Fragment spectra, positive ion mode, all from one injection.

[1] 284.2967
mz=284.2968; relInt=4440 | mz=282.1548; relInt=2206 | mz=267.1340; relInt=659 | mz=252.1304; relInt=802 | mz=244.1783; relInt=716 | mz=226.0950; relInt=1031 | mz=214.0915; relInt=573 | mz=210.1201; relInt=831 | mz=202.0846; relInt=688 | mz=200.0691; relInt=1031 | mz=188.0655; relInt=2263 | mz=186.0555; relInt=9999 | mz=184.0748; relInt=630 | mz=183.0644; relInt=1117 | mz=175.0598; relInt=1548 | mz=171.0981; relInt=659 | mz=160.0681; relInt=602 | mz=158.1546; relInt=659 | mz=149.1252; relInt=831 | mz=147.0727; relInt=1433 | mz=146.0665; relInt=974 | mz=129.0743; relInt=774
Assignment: Best ion formula, uncertain: C18H38NO+. This scan alone may not settle the call. Much of the strong signal is not assigned to this ion. tR 6.6 min.

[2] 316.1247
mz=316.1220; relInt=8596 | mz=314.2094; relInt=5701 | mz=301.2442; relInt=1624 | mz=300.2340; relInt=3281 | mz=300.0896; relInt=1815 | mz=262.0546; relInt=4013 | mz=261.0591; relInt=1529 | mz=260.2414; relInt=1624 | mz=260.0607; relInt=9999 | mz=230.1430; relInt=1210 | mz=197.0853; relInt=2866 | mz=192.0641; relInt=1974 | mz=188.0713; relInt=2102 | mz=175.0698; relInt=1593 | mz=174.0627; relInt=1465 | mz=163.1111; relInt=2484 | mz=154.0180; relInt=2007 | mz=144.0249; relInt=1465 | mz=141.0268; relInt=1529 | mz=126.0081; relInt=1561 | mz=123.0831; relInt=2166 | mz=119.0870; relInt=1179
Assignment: The ion is C17H19ClN3O+. This scan alone may not settle the call. tR 7.0 min.

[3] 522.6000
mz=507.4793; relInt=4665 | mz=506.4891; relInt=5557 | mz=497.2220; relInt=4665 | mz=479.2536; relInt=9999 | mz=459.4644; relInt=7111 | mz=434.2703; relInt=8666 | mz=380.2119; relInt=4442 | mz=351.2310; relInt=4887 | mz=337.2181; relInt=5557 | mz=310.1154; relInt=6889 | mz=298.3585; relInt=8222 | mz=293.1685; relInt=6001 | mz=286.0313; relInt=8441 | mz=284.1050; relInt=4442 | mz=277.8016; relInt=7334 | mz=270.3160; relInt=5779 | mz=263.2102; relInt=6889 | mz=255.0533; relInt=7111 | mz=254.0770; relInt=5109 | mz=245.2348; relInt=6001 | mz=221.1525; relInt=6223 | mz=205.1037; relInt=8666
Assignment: The ion is C36H76N+. This scan alone may not settle the call. tR 7.0 min.

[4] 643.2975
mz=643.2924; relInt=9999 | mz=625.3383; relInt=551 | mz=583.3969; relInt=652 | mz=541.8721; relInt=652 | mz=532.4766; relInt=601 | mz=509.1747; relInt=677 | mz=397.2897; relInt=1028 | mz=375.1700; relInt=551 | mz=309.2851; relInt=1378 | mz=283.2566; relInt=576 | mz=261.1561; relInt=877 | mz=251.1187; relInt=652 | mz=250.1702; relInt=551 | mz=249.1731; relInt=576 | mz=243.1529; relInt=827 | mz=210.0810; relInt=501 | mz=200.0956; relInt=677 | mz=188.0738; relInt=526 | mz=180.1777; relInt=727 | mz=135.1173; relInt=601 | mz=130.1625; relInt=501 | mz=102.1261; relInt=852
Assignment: Ion C33H50NaO7P2+, likely [M+Na]+ of C33H50O7P2; structure open. Another ion of the same compound would help confirm this. Estimated probability 0.85. tR 7.1 min.
Fragment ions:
  135.1173 = C10H15+
  643.2924 = C33H50NaO7P2+ precursor

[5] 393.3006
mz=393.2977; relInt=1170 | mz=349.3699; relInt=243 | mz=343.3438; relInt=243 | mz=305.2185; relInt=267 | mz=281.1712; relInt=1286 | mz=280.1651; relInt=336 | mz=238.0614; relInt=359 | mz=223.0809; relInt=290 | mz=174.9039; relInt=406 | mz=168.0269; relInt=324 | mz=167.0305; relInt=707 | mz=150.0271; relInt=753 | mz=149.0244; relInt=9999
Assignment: Ion C22H42NaO4+, likely [M+Na]+ of C22H42O4; structure open. tR 7.1 min.

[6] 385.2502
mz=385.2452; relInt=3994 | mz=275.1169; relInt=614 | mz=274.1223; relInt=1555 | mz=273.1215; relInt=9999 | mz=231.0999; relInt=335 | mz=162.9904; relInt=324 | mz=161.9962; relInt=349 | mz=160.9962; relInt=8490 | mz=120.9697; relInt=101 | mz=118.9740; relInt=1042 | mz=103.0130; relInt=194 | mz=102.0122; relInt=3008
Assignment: Ion C19H37N4S2+, likely [M+H]+ of C19H36N4S2; structure open. Estimated probability 0.71. tR 7.3 min.
Candidates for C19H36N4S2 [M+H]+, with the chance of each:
  0.10 6-(dioctylamino)-1H-1,3,5-triazine-2,4-dithione, CCCCCCCCN(CCCCCCCC)c1nc(=S)[nH]c(=S)[nH]1
  0.06 6-[bis(2-ethylhexyl)amino]-1H-1,3,5-triazine-2,4-dithione, CCCCC(CC)CN(CC(CC)CCCC)c1nc(=S)[nH]c(=S)[nH]1
  0.84 something else
Fragment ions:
  118.9740 = C2H3N2S2+
  273.1215 = C11H21N4S2+
  385.2452 = C19H37N4S2+ precursor

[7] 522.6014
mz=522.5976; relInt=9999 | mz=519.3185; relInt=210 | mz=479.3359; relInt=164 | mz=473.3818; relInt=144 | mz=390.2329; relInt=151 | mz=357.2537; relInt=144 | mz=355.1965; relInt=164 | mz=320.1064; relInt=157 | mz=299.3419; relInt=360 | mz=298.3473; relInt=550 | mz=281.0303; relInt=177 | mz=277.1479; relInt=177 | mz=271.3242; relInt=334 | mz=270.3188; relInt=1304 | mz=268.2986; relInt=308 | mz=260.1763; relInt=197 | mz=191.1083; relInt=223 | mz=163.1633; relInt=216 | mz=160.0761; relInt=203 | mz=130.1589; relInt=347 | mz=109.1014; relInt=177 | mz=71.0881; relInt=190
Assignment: The ion is C36H76N+. This scan alone may not settle the call. tR 7.4 min.

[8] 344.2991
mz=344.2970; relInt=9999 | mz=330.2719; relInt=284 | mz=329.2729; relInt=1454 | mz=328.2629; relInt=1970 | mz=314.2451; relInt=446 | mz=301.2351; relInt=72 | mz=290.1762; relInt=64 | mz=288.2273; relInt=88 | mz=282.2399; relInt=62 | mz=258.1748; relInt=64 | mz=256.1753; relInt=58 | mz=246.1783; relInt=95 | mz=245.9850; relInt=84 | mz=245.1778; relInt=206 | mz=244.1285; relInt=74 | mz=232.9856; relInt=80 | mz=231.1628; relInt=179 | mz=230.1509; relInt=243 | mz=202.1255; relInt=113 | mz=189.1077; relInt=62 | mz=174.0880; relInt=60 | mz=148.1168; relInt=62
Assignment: Best ion formula, uncertain: C23H38NO+. Estimated probability 0.78. tR 7.4 min.
Fragment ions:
  314.2451 = C21H32NO+ (loss of C2H6)
  328.2629 = C22H34NO+ (loss of CH4)
  344.2970 = C23H38NO+ precursor

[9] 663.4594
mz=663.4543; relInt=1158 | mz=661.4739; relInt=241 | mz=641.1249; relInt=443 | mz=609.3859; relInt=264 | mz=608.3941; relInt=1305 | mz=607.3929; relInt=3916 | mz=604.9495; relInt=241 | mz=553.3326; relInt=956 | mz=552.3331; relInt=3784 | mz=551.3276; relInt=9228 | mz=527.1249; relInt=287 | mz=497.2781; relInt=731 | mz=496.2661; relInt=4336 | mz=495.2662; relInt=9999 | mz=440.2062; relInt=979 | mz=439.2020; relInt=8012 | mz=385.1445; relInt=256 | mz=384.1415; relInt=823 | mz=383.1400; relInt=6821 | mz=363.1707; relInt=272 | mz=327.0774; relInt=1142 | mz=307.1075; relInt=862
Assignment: Likely Tris(2,4-di-tert-butylphenyl)phosphate, CC(C)(C)c1ccc(OP(=O)(Oc2ccc(C(C)(C)C)cc2C(C)(C)C)Oc2ccc(C(C)(C)C)cc2C(C)(C)C)c(C(C)(C)C)c1 (C42H63O4P, [M+H]+). Likely class: Organic phosphoric acids and derivatives. Estimated probability 0.83. tR 7.6 min.
Candidates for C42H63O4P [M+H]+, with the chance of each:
  0.83 Tris(2,4-di-tert-butylphenyl)phosphate, CC(C)(C)c1ccc(OP(=O)(Oc2ccc(C(C)(C)C)cc2C(C)(C)C)Oc2ccc(C(C)(C)C)cc2C(C)(C)C)c(C(C)(C)C)c1
  0.17 something else
Fragment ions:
  307.1075 = C16H20O4P+
  383.1400 = C22H24O4P+
  439.2020 = C26H32O4P+
  495.2662 = C30H40O4P+
  497.2781 = C30H42O4P+
  551.3276 = C34H48O4P+
  607.3929 = C38H56O4P+ (loss of C4H8)
  663.4543 = C42H64O4P+ precursor

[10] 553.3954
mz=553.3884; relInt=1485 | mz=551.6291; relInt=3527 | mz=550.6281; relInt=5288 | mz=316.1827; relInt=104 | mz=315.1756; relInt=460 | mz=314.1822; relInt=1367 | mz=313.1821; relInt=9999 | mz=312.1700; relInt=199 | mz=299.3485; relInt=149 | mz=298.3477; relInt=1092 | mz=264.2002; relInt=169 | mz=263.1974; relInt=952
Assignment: Best ion formula, uncertain: C30H58NaO5S+. This scan alone may not settle the call. tR 7.7 min.

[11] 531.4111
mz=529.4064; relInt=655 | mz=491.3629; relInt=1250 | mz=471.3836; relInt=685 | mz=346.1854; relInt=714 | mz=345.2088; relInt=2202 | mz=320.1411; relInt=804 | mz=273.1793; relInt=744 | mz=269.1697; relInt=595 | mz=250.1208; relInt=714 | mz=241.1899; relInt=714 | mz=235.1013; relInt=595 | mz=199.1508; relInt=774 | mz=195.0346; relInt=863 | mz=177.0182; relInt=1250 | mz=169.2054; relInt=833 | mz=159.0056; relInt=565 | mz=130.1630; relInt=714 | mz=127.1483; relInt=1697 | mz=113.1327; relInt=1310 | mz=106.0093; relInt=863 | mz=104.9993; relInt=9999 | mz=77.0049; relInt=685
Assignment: Best ion formula, uncertain: C30H59O5S+. Estimated probability 0.79. tR 7.8 min.
Candidates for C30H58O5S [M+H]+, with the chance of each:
  0.30 Didodecyl 3,3'-sulphinylbispropionate, CCCCCCCCCCCCOC(=O)CC[S+]([O-])CCC(=O)OCCCCCCCCCCCC
  0.70 something else
Fragment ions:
  77.0049 = C2H5OS+
  104.9993 = C3H5O2S+
  113.1327 = C8H17+
  127.1483 = C9H19+
  199.1508 = C12H23S+
  235.1013 = C10H19O4S+
  345.2088 = C18H33O4S+
  471.3836 = C28H55O3S+ (loss of C2H4O2)

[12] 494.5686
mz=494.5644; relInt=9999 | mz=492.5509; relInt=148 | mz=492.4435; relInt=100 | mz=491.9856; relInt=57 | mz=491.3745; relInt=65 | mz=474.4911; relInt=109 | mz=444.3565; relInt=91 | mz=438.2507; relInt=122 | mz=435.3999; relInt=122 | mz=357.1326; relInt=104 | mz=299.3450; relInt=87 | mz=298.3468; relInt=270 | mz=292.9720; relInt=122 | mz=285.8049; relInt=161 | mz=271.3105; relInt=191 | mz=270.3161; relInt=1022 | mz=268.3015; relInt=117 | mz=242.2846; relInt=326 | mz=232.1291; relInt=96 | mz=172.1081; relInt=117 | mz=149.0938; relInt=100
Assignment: [M]+ of C34H72N; a weak lead is Dihexadecyldimethylammonium, CCCCCCCCCCCCCCCC[N+](C)(C)CCCCCCCCCCCCCCCC or something close to it. Estimated probability 0.51. tR 7.9 min.
Candidates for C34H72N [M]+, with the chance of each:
  0.25 Dihexadecyldimethylammonium, CCCCCCCCCCCCCCCC[N+](C)(C)CCCCCCCCCCCCCCCC
  0.75 something else
Fragment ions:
  242.2846 = C16H36N+
  268.3015 = C18H38N+
  270.3161 = C18H40N+
  298.3468 = C20H44N+
  494.5644 = C34H72N+ precursor

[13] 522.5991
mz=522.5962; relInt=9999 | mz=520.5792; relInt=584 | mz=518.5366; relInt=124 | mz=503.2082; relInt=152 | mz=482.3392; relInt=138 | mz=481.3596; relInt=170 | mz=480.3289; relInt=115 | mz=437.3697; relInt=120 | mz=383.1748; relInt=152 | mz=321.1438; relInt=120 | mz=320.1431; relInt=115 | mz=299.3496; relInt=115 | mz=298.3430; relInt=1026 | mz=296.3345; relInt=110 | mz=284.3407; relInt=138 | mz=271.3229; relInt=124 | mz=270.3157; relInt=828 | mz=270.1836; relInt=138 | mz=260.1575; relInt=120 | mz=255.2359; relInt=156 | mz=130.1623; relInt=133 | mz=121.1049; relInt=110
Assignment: Best ion formula, uncertain: C36H76N+. tR 8.0 min.

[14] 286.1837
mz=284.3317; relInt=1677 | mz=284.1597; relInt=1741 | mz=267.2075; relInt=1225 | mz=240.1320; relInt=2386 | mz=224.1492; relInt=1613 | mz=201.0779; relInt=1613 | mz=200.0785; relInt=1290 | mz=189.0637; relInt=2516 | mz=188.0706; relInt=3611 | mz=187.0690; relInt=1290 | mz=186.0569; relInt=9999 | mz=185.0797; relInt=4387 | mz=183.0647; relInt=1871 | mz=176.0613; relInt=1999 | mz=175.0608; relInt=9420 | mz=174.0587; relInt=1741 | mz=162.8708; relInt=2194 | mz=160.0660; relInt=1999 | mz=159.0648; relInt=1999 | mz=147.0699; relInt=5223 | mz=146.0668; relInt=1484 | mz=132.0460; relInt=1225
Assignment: Best ion formula, uncertain: C18H24NO2+. This scan alone may not settle the call. tR 8.0 min.

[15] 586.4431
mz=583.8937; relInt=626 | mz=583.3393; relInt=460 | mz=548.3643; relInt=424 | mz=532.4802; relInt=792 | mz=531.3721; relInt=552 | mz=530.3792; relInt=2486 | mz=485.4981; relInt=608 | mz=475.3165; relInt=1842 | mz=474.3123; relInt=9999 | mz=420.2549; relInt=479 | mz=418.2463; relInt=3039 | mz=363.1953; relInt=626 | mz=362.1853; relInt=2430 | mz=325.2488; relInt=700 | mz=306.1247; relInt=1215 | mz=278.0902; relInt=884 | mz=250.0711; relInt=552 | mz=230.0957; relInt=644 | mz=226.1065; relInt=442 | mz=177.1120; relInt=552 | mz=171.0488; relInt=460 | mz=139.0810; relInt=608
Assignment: Ion C36H61NO3P+, likely [M+H]+ of C36H60NO3P; structure open. Likely class: Benzene and substituted derivatives. Estimated probability 0.79. tR 8.2 min.
Candidates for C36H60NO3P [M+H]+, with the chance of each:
  0.11 CCCCN(CCCC)P(=O)(Oc1ccc(C(C)(C)C)cc1C(C)(C)C)Oc1ccc(C(C)(C)C)cc1C(C)(C)C (in silico)
  0.03 CC(C)(C)c1cc(C(C)(C)C)c(OP(N)(=O)Oc2c(C(C)(C)C)cc(C(C)(C)C)cc2C(C)(C)C)c(C(C)(C)C)c1 (in silico)
  0.86 something else
Fragment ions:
  362.1853 = C20H29NO3P+
  418.2463 = C24H37NO3P+
  474.3123 = C28H45NO3P+
  530.3792 = C32H53NO3P+ (loss of C4H8)

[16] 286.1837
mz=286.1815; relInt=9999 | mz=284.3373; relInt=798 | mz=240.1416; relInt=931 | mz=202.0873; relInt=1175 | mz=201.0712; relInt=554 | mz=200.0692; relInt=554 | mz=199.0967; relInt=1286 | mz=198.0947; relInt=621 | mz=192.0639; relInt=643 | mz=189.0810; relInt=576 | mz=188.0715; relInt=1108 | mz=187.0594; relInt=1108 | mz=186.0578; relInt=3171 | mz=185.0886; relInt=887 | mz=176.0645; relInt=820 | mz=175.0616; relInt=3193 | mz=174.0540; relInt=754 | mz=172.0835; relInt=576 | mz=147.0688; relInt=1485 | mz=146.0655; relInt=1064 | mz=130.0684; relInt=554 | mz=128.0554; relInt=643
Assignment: Best ion formula, uncertain: C18H24NO2+. This scan alone may not settle the call. tR 8.4 min.

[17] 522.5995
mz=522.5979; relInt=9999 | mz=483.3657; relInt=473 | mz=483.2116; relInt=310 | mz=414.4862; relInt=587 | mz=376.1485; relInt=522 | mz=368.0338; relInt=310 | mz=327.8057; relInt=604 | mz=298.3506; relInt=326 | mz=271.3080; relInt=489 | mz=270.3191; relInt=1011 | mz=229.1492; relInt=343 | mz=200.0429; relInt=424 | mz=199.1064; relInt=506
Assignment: The ion is C36H76N+. This scan alone may not settle the call. tR 8.5 min.

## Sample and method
Species: Pseudomonas aeruginosa
Instrument: microTOF LC
Extract: ethyl acetate/methanol
Strain: PA14
Genotype: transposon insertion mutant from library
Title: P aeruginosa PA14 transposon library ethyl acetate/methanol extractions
